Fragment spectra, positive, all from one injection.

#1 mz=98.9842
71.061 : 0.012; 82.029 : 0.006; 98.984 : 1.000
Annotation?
The ion is H4O4P+. Possibly formed in the source. tR 510 s. CE 30.

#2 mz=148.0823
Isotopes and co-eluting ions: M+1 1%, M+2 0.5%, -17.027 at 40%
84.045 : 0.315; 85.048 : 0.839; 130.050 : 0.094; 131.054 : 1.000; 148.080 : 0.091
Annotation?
No annotation. tR 510 s. CE 30.

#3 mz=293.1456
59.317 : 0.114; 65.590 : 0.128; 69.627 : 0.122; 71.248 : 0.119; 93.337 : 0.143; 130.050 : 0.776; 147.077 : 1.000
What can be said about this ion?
The ion is C10H21N4O6+. Class: Carboxylic acids and derivatives. (p = 1.00). tR 510 s. CE 30.
Peaks:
130.050 C5H8NO3+
147.077 C5H11N2O3+

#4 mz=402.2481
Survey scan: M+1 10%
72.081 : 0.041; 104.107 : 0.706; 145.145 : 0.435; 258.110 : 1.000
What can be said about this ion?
By mass alone: 145.145 C6H17N4+, 104.107 C5H14NO+. Formula candidates: C19H33N5NaO3+ (score 0.14, explains 100%). tR 508 s. CE 30.

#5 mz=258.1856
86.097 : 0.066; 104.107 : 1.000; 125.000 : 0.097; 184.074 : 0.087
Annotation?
Formula candidates: C17H24NO+ (score 0.87, explains 70%). If C17H24NO+: main product ions: 104.107 C5H14NO+, 86.097 C5H12N+. The spectrum may be mixed. tR 509 s. CE 30.

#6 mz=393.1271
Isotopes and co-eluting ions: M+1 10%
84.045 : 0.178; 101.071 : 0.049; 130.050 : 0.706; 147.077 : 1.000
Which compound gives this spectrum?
Formula candidates: C22H21N2O3S+ (score 0.84, explains 100%). If right, neutral C22H20N2O3S, [M+H]+. If C22H21N2O3S+: fragment formulas: 147.077 C5H11N2O3+, 130.050 C5H8NO3+, 101.071 C4H9N2O+, 84.045 C4H6NO+. tR 509 s. CE 30.

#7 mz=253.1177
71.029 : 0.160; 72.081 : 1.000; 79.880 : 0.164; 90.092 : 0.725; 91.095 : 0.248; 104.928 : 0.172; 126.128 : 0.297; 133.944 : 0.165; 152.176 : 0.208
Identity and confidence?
By mass alone: 126.128 C8H16N+, 90.092 C4H12NO+, 72.081 C4H10N+. tR 509 s. CE 30.

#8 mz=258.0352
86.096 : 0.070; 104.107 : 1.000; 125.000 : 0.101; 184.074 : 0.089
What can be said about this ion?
Unassigned. The spectrum may be mixed. tR 509 s. CE 30.

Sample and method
Sample origin: Arabidopsis thaliana
Mass spectrometer: Thermo Q Exactive HF hybrid Orbitrap
Method: HILIC amide, positive mode
Material: plant tissue
Data set: Arabidopsis Nit1 knockout metabolomics
Repository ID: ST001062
